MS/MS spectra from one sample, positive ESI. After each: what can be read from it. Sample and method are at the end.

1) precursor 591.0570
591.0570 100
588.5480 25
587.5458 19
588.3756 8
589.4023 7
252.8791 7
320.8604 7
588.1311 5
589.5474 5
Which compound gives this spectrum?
Reads as inorganic or metal-containing ion. (p = 0.80). Eluted at 9.3 min.

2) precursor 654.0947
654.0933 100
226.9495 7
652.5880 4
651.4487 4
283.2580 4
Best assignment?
Reads as inorganic or metal-containing ion. A better scan would help confirm this. (p = 0.78). Eluted at 9.5 min.

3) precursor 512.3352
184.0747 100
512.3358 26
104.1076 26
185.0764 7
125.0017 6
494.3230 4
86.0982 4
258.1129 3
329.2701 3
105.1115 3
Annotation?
A weak lead: LPC 16:0;O, C24H50NO8P, [M+H]+. (p = 0.98). Eluted at 5.9 min.
Peaks: 104.1076 C5H14NO+ | 184.0747 C5H15NO4P+ | 512.3358 precursor

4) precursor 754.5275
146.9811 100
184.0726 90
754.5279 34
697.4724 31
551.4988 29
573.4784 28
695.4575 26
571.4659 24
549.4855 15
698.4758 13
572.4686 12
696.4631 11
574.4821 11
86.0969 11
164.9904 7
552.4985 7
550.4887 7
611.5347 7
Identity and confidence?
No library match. Formula: undetermined. Neutral losses: C3H9N to 695.4575. Small ions: 86.0969 C5H12N+. Eluted at 9.4 min.

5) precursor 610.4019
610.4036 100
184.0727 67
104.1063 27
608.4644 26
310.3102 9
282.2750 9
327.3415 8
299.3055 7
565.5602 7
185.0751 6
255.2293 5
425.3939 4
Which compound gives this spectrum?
Tentative composition C35H58NNaO4P+. A better scan would help confirm this. Eluted at 9.5 min.

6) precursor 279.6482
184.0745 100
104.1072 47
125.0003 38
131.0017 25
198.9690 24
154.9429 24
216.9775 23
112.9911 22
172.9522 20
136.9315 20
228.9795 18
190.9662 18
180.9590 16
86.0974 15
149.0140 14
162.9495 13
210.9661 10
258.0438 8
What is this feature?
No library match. Formula: undetermined. Eluted at 6.2 min.

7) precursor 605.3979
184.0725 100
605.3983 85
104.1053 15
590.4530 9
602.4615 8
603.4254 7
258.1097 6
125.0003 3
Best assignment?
Tentative composition C30H58N2O8P+. A better scan would help confirm this. Eluted at 9.3 min.

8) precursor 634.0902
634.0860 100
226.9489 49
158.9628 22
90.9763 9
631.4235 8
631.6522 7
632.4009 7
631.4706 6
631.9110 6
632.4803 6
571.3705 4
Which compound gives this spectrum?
Reads as inorganic or metal-containing ion. (p = 0.80). Eluted at 10.0 min.

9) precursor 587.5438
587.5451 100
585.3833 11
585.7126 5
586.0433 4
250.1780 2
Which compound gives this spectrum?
Reads as inorganic or metal-containing ion. A better scan would help confirm this. (p = 0.53). Eluted at 9.5 min.

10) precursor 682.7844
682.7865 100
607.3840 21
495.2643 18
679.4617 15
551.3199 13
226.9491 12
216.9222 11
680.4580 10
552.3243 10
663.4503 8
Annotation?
Reads as inorganic or metal-containing ion. A better scan would help confirm this. (p = 0.71). Eluted at 10.1 min.

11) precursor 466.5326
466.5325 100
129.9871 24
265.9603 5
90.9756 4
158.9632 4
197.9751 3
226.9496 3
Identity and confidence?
Reads as inorganic or metal-containing ion. (p = 0.80). Eluted at 11.3 min.

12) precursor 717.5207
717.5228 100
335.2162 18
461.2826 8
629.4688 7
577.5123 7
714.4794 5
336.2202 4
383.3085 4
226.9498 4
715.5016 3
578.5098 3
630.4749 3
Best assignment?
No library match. Candidate ion formulas, none certain: C38H74N2O8P+ (91% of fragment height). Eluted at 10.5 min.

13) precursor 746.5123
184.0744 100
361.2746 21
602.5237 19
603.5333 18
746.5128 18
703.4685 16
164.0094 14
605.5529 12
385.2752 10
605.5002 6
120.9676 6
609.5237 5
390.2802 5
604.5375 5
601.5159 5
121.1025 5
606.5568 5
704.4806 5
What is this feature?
Tentative composition C41H74NNaO7P+. (p = 0.59). Eluted at 8.2 min.
Peaks: 121.1025 C9H13+ | 164.0094 C2H8NNaO4P+ | 609.5237 C39H70NaO3+ loss of C2H4NO4P | 703.4685 C39H69NaO7P+ loss of C2H5N | 746.5128 precursor

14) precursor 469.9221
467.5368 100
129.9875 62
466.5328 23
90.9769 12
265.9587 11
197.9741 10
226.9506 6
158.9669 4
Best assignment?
Reads as inorganic or metal-containing ion. (p = 0.80). Eluted at 11.1 min.

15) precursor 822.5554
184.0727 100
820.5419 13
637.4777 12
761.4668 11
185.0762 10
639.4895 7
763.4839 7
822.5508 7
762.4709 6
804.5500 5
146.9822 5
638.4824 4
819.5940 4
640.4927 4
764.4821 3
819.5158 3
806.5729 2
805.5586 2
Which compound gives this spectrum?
Tentative composition C44H80NNaO9P+. The selected precursor is its M+2 isotope peak. (p = 0.74). Eluted at 9.1 min.

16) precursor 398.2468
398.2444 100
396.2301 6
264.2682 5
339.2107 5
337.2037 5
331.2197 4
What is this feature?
Composition C26H33NNaO+; not identified further. Another ion of the same compound would help confirm this. Eluted at 7.4 min.

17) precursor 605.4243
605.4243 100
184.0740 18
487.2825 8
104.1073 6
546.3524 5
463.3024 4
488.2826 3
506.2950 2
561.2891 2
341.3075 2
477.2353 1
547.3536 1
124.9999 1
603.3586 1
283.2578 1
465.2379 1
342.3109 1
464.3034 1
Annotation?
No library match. Formula: undetermined. Neutral losses: C3H9N to 546.3524. Small ions: 104.1073 C5H14NO+. Often a marker: 104.1073 (choline); isomers are possible. Eluted at 7.1 min.

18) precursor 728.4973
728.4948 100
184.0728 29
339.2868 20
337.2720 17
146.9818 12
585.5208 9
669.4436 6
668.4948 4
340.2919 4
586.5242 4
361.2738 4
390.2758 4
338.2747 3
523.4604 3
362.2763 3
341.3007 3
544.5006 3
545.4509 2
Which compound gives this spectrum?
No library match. Formula: undetermined. Eluted at 9.2 min.

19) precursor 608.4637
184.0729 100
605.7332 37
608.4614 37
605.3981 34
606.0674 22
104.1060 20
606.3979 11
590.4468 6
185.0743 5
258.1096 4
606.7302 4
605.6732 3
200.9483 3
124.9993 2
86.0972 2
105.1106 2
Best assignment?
Composition C32H67NO7P+; not identified further. A better scan would help confirm this. Eluted at 9.3 min.

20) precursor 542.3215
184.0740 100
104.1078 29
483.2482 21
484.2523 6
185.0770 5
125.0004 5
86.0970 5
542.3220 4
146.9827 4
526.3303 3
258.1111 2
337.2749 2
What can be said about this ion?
Tentative composition C26H50NNaO7P+. Class: Glycerophospholipids. (p = 0.87). Eluted at 6.2 min.
Peaks: 86.0970 C5H12N+ | 104.1078 C5H14NO+ | 483.2482 C23H41NaO7P+ loss of C3H9N | 542.3220 precursor

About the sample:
Organism: Mus musculus
Instrument: impact
Preparation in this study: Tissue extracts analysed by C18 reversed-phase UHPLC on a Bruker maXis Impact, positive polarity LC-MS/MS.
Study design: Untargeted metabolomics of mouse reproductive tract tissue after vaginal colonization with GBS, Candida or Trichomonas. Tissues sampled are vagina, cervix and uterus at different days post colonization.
Treatment: Trichomonas colonization
Method: C18 RP-UHPLC positive maXis Impact
Material: vagina
